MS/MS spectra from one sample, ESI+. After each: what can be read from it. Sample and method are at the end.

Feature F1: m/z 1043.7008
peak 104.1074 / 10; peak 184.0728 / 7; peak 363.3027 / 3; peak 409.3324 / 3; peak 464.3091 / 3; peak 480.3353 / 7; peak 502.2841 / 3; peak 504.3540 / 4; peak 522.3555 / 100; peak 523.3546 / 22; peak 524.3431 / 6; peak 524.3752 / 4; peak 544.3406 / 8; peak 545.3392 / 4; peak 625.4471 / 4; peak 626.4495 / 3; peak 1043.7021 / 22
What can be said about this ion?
Composition C52H105N2O14P2+; not identified further. A better scan would help confirm this. Much of the strong signal is not assigned to this ion. Eluted at 6.9 min.

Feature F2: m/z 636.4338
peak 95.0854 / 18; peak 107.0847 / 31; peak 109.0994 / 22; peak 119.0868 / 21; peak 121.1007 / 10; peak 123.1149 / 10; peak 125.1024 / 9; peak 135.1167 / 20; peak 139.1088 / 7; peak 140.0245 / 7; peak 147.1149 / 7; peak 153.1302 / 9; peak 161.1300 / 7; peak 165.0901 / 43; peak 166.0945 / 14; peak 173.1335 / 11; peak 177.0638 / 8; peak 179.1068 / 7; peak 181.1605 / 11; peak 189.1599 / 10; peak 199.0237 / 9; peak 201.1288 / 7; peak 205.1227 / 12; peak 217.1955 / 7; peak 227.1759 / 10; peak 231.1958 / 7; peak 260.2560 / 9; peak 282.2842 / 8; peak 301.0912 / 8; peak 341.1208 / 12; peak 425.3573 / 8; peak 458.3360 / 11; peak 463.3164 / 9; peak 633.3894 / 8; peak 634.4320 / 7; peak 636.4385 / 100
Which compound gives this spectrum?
Low-mass fragments fit 135.1167 C10H15+, 121.1007 C9H13+, 107.0847 C8H11+, 95.0854 C7H11+. No confident formula. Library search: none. Eluted at 7.0 min.

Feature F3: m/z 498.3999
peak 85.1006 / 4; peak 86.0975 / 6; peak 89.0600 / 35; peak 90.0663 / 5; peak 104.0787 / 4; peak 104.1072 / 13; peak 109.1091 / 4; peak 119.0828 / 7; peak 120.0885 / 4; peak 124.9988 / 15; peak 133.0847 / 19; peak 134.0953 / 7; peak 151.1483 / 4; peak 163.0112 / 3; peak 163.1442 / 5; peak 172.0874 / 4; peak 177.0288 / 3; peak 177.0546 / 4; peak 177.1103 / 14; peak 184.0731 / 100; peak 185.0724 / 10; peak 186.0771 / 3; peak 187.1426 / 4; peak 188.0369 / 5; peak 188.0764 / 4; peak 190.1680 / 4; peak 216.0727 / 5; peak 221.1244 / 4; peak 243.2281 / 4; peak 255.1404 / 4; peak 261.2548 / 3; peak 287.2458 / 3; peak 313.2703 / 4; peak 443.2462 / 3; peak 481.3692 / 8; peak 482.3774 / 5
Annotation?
Low-mass fragments fit 104.1072 C5H14NO+, 89.0600 C4H9O2+. No confident formula. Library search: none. Eluted at 7.0 min.

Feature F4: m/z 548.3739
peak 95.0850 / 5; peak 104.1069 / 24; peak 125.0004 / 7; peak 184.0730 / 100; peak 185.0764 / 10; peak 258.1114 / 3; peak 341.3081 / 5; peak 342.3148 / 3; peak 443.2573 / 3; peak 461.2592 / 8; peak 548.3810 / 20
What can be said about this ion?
Low-mass fragments fit 104.1069 C5H14NO+, 95.0850 C7H11+. No confident formula. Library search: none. Eluted at 7.0 min.

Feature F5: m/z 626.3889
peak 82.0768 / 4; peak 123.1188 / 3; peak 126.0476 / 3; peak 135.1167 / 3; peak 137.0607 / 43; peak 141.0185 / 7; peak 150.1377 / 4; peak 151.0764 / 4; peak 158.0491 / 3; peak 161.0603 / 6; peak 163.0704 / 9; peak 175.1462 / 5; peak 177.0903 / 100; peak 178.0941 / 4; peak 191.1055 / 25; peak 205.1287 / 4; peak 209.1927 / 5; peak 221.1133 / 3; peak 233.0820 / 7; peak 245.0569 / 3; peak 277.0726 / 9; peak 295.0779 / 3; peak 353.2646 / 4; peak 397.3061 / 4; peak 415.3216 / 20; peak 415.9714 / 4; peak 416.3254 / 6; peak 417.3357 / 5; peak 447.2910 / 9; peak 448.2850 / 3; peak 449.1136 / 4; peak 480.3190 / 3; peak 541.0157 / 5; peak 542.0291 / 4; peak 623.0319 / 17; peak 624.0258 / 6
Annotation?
Ion formula probably C33H56NO10+. A better scan would help confirm this. Eluted at 7.0 min.

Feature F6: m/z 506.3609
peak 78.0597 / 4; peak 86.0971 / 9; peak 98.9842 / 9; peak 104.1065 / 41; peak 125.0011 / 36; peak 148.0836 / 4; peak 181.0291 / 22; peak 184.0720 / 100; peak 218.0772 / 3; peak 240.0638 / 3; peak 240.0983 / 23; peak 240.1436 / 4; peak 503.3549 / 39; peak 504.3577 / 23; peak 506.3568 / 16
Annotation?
A weak lead: LPC O-18:2, C26H52NO6P, [M+H]+. Eluted at 7.0 min.

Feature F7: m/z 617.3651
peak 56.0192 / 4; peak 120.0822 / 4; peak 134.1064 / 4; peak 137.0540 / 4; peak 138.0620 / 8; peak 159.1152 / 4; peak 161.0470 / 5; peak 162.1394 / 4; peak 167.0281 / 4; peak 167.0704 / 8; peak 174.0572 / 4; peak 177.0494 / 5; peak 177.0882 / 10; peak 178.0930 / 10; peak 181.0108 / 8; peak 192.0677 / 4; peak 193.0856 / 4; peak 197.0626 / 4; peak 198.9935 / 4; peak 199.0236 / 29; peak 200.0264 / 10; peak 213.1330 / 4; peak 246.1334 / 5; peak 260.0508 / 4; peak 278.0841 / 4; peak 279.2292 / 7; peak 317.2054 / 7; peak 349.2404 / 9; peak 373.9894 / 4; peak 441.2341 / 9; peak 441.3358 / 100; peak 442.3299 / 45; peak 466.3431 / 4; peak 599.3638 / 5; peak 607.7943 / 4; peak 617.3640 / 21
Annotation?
Ion formula probably C33H54NaO9+. Eluted at 7.1 min.

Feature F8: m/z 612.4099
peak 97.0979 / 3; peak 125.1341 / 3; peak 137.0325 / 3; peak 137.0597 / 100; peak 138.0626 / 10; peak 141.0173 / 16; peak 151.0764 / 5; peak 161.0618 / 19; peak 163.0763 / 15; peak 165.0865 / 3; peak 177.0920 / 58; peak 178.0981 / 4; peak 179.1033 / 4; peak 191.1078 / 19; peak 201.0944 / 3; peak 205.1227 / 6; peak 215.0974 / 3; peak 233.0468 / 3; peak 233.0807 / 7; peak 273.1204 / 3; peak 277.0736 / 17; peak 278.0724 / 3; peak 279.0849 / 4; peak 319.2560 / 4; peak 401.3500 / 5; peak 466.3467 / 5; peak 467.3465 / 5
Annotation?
C33H58NO9+; most likely C33H54O9 as [M+NH4]+. No structure assigned. Eluted at 7.1 min.

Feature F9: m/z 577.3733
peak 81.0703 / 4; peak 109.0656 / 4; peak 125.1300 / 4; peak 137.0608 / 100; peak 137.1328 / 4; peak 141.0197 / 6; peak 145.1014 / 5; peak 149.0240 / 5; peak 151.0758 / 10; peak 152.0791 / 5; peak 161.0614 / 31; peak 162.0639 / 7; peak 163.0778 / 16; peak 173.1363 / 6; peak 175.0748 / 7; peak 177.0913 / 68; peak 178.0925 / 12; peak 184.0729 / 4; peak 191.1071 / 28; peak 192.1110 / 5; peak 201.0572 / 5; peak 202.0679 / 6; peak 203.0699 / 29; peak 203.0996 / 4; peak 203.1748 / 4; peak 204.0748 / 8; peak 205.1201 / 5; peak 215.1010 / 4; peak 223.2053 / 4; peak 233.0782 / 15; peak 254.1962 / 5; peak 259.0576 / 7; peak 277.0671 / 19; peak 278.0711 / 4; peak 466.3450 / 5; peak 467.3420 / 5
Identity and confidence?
Low-mass fragments fit 151.0758 C9H11O2+, 145.1014 C11H13+. No confident formula. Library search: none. Eluted at 7.1 min.

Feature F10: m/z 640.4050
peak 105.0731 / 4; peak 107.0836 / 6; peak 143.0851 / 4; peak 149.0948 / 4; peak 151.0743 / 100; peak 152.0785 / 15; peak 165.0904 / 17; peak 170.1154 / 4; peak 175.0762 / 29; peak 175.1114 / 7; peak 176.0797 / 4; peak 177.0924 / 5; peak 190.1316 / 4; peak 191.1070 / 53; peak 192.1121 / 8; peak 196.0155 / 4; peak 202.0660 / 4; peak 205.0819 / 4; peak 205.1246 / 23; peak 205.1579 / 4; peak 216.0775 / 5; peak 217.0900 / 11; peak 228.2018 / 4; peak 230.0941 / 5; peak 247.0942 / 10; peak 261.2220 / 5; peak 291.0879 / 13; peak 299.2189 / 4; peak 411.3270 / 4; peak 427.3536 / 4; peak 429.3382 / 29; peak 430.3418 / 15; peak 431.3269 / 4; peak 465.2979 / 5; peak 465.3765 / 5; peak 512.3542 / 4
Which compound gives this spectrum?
Ion formula probably C34H58NO10+. Eluted at 7.2 min.

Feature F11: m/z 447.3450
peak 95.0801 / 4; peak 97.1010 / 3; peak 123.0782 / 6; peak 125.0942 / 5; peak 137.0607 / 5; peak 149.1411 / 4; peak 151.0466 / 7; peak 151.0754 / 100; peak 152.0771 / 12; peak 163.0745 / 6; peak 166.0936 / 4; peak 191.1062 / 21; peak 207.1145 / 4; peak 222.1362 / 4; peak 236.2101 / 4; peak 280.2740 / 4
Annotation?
Composition C28H47O4+; not identified further. A better scan would help confirm this. Eluted at 7.2 min.
Chance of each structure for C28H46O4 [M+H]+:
  13'-Carboxy-gamma-tocopherol, Cc1c(O)cc2c(c1C)OC(C)(CCCC(C)CCCC(C)CCCC(C)C(=O)O)CC2: 0.11
  none of these: 0.89

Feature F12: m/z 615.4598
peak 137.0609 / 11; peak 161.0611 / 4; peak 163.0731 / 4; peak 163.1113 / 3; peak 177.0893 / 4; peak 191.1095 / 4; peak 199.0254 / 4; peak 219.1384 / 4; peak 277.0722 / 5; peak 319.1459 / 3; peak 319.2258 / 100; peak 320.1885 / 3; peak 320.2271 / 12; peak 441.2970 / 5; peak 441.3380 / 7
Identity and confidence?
Ion formula probably C36H64NaO6+. A better scan would help confirm this. Eluted at 7.2 min.

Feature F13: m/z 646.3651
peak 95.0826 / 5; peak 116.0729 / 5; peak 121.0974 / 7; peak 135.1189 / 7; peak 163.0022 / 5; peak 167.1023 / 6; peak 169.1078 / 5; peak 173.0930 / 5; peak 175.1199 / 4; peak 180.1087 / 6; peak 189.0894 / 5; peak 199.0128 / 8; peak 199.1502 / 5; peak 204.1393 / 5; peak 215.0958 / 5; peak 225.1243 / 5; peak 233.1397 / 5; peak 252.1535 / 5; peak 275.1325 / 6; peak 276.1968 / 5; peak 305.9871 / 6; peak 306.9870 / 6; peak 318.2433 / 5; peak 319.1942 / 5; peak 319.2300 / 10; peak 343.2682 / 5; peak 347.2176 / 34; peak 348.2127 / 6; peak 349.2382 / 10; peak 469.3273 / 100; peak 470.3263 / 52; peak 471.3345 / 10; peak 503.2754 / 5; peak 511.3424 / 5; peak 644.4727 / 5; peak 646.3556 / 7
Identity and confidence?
C34H54NaO10+; most likely C34H54O10 as [M+Na]+. No structure assigned. What was isolated is the M+1 isotope of that ion. Eluted at 7.2 min.

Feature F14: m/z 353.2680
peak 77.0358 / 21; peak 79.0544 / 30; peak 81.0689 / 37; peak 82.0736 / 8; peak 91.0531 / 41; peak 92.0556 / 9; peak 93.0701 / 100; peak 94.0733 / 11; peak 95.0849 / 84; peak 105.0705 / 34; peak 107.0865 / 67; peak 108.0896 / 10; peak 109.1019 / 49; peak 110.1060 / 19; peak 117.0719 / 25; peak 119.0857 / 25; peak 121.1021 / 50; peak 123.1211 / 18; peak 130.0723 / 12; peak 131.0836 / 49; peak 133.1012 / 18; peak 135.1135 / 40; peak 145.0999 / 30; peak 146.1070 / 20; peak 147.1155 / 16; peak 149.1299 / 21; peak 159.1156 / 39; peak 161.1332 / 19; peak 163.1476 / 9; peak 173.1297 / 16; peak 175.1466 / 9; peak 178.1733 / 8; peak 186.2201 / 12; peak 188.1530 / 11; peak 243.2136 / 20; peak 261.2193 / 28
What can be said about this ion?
Composition C21H37O4+; not identified further. A better scan would help confirm this. Eluted at 7.3 min.

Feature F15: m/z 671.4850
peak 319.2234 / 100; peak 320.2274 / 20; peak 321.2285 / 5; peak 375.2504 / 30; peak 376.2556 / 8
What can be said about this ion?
Ion formula probably C39H68NaO7+. Eluted at 7.3 min.

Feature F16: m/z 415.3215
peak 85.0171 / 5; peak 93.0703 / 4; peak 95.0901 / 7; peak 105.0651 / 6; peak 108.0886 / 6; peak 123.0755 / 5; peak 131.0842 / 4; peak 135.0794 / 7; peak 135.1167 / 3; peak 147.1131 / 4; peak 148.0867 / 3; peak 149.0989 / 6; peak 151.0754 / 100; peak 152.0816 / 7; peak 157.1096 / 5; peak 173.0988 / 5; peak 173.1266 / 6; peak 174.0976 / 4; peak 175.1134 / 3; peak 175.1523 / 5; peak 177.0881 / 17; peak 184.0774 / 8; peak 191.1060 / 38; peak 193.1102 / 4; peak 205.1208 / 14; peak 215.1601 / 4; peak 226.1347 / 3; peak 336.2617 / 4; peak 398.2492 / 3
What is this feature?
Ion formula probably C27H43O3+. May be an in-source fragment. Eluted at 7.3 min.

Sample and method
Sample origin: Mus musculus
MS platform: maXis
Preparation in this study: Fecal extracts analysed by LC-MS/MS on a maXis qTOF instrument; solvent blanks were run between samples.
Method: maXis qTOF, LC-MS/MS
Material: feces
Time: 24 hours
Treatment: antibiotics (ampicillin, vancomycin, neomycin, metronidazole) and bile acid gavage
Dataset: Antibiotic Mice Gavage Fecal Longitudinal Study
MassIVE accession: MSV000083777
